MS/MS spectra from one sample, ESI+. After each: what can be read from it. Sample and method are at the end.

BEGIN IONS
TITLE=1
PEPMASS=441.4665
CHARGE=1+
353.0315 47
120.1485 39
111.1167 69 C8H15+
97.1009 100 C7H13+
71.0853 71 C5H11+
69.0698 56 C5H9+
END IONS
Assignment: C29H61O2+; most likely C29H60O2 as [M+H]+. No structure assigned. Confidence 0.74. RT = 710 s Collision energy 30.
Candidates for C29H60O2 [M+H]+, with the chance of each: nonacosane-1,15-diol, CCCCCCCCCCCCCCC(O)CCCCCCCCCCCCCCO (20%); Erythro-6,8-nonacosanediol, CCCCCCCCCCCCCCCCCCCCCC(O)CC(O)CCCCC (6%); nonacosane-1,2-diol, CCCCCCCCCCCCCCCCCCCCCCCCCCCC(O)CO (5%); nonacosane-1,10-diol, CCCCCCCCCCCCCCCCCCCC(O)CCCCCCCCCO (5%); nonacosane-1,18-diol, CCCCCCCCCCCC(O)CCCCCCCCCCCCCCCCCO (4%); other (60%)

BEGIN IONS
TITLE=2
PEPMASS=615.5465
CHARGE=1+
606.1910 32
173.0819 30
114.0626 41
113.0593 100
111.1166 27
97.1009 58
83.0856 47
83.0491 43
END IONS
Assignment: Tentative composition C37H73O6+. What was isolated is the M+2 isotope of that ion. Confidence 0.68. RT = 710 s Collision energy 30.

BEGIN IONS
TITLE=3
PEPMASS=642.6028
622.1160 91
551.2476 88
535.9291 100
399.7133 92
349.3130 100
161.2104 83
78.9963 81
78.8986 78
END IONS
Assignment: Tentative composition C39H80NO5+. Some main peaks are unassigned, so the spectrum may be mixed. RT = 711 s Collision energy 30.

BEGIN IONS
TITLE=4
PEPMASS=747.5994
185.0765 13
184.0731 100 C5H15NO4P+
86.0961 3
END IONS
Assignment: C41H84N2O7P+; most likely C41H83N2O7P as [M+H]+. No structure assigned. Confidence 0.88. The spectrum may be mixed. RT = 711 s Collision energy 30.

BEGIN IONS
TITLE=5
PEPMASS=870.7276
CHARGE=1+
753.6110 8
554.0849 6
511.3932 9
301.0160 7
184.0734 100 C5H15NO4P+
END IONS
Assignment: Tentative composition C51H101NO7P+. This scan alone may not settle the call. Confidence 0.82. RT = 712 s Collision energy 30.

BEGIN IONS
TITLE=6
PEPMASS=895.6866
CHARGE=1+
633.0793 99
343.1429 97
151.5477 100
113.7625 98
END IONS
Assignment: Tentative composition C51H96N2O8P+. This scan alone may not settle the call. Some main peaks are unassigned, so the spectrum may be mixed. RT = 712 s Collision energy 30.

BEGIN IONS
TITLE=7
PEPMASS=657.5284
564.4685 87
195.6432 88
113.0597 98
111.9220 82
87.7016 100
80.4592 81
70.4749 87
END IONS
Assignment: Tentative composition C41H70NO5+. What was isolated is the M+1 isotope of that ion. The spectrum may be mixed. RT = 713 s Collision energy 30.

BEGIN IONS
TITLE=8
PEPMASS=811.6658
186.0775 2
185.0764 14
184.0732 100 C5H15NO4P+
124.9995 2
86.0962 3
END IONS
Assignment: Tentatively the lipid SM 42:3;O2 (C47H91N2O6P, [M+H]+). Confidence 0.58. The spectrum may be mixed. RT = 713 s Collision energy 30.

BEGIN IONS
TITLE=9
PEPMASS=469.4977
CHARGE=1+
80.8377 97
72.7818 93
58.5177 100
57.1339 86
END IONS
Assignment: Tentative composition C31H65O2+. This scan alone may not settle the call. Some main peaks are unassigned, so the spectrum may be mixed. RT = 713 s Collision energy 30.

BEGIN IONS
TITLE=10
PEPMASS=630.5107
539.9671 10
311.2572 40 C19H35O3+
225.9376 9
173.0807 44 C8H13O4+
131.0858 10 C10H11+
113.0594 100 C6H9O2+
95.0852 11 C7H11+
85.0647 17 C5H9O+
83.0490 15 C5H7O+
79.9118 8
END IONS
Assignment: Tentative composition C39H68NO5+. This scan alone may not settle the call. Confidence 0.70. The spectrum may be mixed. RT = 713 s Collision energy 30.

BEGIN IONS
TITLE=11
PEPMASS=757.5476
616.5265 8
615.5267 3
187.0808 4
186.0776 21
185.0765 26
184.0730 100 C5H15NO4P+
124.9998 3
86.0963 3
END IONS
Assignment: Tentative composition C41H78N2O8P+. Another ion of the same compound would help confirm this. Confidence 0.81. The spectrum may be mixed. RT = 714 s Collision energy 30.

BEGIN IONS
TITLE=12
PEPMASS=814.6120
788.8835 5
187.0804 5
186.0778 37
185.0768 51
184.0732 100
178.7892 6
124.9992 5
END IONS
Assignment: Tentative composition C46H87NO8P+. What was isolated is the M+2 isotope of that ion. Confidence 0.52. RT = 714 s Collision energy 30.

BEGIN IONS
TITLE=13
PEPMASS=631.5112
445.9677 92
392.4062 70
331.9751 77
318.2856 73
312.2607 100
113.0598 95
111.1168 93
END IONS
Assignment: Tentative composition C39H68NO5+. What was isolated is the M+1 isotope of that ion. The spectrum may be mixed. RT = 715 s Collision energy 30.

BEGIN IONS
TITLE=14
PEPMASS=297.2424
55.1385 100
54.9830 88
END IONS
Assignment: Tentative composition C18H33O3+. This scan alone may not settle the call. Some main peaks are unassigned, so the spectrum may be mixed. The spectrum may be mixed. RT = 715 s Collision energy 30.

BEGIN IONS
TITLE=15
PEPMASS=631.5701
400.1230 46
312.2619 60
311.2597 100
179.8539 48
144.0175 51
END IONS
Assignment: Tentative composition C37H76NO6+. What was isolated is the M+1 isotope of that ion. The spectrum may be mixed. RT = 716 s Collision energy 30.

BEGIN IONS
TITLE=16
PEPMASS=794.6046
736.4991 5
735.4926 39
625.5248 4
612.5038 8
611.5015 66
590.5289 5
589.5181 32 C38H69O4+
552.2919 3
347.1053 3
238.7989 4
184.0731 64 C5H15NO4P+
146.9816 100
125.0002 3
95.0857 5 C7H11+
86.0963 26 C5H12N+
END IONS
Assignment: Composition C46H85NO7P+; not identified further. This scan alone may not settle the call. Confidence 0.97. The spectrum may be mixed. RT = 718 s Collision energy 30.

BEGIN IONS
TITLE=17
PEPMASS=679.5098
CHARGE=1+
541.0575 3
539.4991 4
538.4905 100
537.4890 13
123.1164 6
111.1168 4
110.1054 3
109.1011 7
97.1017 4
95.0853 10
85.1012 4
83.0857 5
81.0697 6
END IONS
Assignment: Composition C36H73NO8P+; not identified further. What was isolated is the M+1 isotope of that ion. RT = 719 s Collision energy 30.

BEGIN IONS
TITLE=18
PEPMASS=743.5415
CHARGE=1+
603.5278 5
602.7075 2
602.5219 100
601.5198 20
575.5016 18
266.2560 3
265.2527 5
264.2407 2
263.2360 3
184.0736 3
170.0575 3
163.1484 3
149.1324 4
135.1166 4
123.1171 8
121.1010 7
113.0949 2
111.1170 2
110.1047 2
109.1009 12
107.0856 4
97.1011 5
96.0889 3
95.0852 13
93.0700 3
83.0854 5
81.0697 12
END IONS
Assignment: Composition C41H77NO8P+; not identified further. What was isolated is the M+1 isotope of that ion. RT = 719 s Collision energy 30.

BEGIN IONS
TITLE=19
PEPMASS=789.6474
731.4909 3
591.5375 6
185.0768 5
184.0730 100 C5H15NO4P+
86.0962 5 C5H12N+
END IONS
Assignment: Tentative composition C44H90N2O7P+. Confidence 0.78. RT = 719 s Collision energy 30.

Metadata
Organism: Caenorhabditis elegans
Mass spectrometer: Thermo Orbitrap ID-X Tribrid
Material: whole worms (day 1 adults)
Method: positive mode lipidomics, C18
Genotype: wild type
Time: day 1 adult
Medium: NGM plates with OP50, 51 mM NaCl
This injection: sample source: C.Elegans tissue
Title: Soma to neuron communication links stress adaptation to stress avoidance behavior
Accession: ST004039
